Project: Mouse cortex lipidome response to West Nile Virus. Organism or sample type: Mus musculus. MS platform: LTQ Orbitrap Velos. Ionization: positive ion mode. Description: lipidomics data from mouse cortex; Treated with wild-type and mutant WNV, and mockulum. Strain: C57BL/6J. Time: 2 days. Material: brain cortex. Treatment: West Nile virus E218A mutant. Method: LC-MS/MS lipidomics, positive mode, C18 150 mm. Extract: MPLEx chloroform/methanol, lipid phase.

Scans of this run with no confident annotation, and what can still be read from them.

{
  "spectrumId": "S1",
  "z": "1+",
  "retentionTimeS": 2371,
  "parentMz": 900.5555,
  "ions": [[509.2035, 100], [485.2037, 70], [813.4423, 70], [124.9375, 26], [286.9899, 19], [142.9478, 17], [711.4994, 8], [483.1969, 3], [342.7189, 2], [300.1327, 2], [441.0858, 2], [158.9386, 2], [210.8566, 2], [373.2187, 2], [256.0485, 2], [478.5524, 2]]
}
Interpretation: Composition C47H83NO13P+; not identified further. This ion alone may not settle the call.

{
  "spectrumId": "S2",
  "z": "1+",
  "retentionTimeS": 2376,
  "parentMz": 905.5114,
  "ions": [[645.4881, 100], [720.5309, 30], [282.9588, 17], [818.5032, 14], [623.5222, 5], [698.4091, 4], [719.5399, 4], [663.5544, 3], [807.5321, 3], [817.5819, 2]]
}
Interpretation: Best ion formula, uncertain: C49H78O13P+.
Assigned peaks: m/z 623.5222 C38H71O6+ | m/z 720.5309 C46H72O6+•

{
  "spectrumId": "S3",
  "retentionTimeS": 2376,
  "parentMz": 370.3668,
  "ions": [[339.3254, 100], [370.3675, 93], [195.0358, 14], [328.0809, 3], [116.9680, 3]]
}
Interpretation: Best ion formula, uncertain: C23H48NO2+.
Assigned peaks: m/z 339.3254 C22H43O2+ | m/z 370.3675 C23H48NO2+ (precursor)
